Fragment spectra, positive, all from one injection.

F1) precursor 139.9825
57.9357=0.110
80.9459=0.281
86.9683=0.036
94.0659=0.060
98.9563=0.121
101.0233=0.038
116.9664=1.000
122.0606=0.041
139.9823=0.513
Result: Likely inorganic or metal-containing ion. RT = 0.6 min

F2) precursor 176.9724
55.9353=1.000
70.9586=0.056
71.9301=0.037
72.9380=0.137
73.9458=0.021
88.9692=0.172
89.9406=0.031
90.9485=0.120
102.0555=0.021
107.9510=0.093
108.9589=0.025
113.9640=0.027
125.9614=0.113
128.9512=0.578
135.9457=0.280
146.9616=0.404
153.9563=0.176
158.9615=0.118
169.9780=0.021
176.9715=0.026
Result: Likely inorganic or metal-containing ion. RT = 0.6 min

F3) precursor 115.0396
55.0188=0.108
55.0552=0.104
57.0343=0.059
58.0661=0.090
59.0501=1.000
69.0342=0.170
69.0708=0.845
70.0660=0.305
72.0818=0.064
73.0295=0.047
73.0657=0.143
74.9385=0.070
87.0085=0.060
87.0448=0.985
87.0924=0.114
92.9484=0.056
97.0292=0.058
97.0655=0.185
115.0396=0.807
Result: Precursor loses CO to 87.0448, CH2O2 to 69.0342, C2H4O2 to 55.0188. RT = 0.5 min

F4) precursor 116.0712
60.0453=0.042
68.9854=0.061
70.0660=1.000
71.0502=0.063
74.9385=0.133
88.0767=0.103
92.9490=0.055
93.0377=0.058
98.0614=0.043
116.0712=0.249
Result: Likely Proline, O=C(O)C1CCCN1 (C5H9NO2, [M+H]+). RT = 0.6 min.
Ranked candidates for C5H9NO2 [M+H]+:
Proline, O=C(O)C1CCCN1 0.71
not listed 0.29
Peaks:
60.0453 C2H6NO+ loss of C3H4O
70.0660 C4H8N+ pyrrolinium (proline/pyrrolidine immonium)
71.0502 C4H7O+ loss of CH3NO
88.0767 C4H10NO+ loss of CO
98.0614 C5H8NO+ loss of H2O
116.0712 C5H10NO2+ (precursor)

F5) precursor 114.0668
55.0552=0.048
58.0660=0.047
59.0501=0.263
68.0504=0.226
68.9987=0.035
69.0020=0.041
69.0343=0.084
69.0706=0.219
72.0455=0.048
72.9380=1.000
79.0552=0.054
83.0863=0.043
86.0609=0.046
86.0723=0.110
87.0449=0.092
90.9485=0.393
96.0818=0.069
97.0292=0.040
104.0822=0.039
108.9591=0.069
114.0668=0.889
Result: Ion formula probably C4H8N3O+. RT = 0.6 min

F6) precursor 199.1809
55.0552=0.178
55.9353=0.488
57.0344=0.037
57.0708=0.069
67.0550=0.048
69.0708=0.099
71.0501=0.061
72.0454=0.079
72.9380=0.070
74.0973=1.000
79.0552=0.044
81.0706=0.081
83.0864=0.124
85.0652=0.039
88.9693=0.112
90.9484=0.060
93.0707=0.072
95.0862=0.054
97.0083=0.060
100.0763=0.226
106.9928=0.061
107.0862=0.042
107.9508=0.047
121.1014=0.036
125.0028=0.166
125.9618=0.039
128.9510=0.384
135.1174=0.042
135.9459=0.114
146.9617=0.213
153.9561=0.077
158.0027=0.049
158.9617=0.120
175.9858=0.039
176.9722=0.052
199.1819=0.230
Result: Ion formula probably C11H23N2O+. RT = 0.6 min

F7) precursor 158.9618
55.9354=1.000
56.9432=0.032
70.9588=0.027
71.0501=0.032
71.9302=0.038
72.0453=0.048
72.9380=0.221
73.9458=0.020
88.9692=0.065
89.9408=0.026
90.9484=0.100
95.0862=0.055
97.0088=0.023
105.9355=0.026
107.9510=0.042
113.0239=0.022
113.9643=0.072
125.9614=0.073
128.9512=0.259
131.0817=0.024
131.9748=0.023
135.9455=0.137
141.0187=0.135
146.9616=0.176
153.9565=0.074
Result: Likely inorganic or metal-containing ion. RT = 0.6 min

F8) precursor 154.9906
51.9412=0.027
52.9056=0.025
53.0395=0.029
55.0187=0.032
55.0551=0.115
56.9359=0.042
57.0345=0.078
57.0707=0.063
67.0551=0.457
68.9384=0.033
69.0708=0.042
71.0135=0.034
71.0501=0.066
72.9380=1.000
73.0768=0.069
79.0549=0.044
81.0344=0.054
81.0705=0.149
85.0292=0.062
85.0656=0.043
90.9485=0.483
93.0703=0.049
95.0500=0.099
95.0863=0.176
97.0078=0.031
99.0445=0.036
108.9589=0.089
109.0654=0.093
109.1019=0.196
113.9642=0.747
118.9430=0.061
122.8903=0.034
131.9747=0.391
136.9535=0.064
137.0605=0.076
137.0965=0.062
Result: Probably not a sample metabolite as such: iron adduct ion, FeC4H7N2O+. RT = 0.5 min

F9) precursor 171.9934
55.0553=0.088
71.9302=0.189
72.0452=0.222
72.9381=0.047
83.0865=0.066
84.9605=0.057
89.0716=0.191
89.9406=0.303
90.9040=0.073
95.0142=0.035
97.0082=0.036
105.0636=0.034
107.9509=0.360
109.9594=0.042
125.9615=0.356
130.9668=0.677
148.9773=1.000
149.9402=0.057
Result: Likely inorganic or metal-containing ion. RT = 0.5 min

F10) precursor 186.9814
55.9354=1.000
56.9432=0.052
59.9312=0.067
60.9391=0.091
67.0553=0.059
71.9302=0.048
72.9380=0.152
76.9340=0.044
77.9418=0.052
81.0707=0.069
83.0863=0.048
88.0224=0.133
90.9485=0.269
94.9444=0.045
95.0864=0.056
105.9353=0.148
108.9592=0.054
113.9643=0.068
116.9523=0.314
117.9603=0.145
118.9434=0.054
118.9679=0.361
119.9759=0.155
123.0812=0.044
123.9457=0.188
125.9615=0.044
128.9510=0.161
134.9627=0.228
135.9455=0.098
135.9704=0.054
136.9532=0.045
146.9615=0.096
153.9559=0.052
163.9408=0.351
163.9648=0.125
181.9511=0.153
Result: Likely inorganic or metal-containing ion. RT = 0.6 min

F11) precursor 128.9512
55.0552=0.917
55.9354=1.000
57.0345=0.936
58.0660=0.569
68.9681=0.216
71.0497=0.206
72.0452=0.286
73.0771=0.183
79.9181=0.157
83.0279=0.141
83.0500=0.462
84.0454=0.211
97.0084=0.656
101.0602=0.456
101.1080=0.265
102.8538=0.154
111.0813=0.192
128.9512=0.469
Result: Ion formula probably C2H3Cl2O2+. This spectrum alone may not be enough to confirm it. Some main peaks are unassigned, so the spectrum may be mixed. RT = 0.6 min

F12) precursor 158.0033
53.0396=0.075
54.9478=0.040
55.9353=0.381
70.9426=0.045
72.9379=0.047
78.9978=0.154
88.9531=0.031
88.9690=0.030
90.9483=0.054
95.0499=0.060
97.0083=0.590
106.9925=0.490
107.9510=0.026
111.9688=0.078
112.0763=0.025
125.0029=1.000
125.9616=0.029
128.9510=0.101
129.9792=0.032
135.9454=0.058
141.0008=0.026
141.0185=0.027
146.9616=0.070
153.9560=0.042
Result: Unknown. RT = 0.6 min

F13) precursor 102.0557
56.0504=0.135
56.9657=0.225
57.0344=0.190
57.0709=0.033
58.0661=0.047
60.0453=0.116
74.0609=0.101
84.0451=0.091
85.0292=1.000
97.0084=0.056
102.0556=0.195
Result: C4H8NO2+; most likely C4H7NO2 as [M+H]+. No structure assigned. RT = 0.5 min.
Ranked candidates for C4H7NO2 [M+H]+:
Acetoacetamide, CC(=O)CC(N)=O 0.27
not listed 0.73
Peaks:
56.0504 C3H6N+ loss of CH2O2
57.0344 C3H5O+ loss of CH3NO
58.0661 C3H8N+ loss of CO2
60.0453 C2H6NO+ loss of C2H2O
74.0609 C3H8NO+ loss of CO
84.0451 C4H6NO+ loss of H2O
85.0292 C4H5O2+ loss of NH3
102.0556 C4H8NO2+ (precursor)

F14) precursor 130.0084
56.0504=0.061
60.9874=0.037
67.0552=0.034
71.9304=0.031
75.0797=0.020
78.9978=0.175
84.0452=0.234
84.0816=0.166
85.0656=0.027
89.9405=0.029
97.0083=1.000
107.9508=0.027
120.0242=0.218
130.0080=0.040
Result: Probably not a sample metabolite as such: aluminium adduct ion, AlC3H5NO3+. RT = 0.6 min

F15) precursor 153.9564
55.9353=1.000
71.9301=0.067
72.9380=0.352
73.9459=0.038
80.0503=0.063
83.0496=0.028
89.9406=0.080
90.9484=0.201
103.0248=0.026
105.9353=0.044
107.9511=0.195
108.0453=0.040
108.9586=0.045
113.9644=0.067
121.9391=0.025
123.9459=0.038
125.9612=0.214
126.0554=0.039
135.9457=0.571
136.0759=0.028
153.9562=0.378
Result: Likely inorganic or metal-containing ion. RT = 0.5 min

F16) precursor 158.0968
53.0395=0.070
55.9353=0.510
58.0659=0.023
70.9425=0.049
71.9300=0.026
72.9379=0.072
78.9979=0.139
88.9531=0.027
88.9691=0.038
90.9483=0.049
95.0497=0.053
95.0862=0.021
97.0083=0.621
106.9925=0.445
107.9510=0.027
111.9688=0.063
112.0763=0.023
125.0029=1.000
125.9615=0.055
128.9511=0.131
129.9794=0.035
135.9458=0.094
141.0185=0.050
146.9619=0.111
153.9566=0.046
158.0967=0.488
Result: No annotation. RT = 0.6 min

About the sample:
Sample origin: Mus musculus domesticus
Instrument: Q Exactive
Material: serum
Title: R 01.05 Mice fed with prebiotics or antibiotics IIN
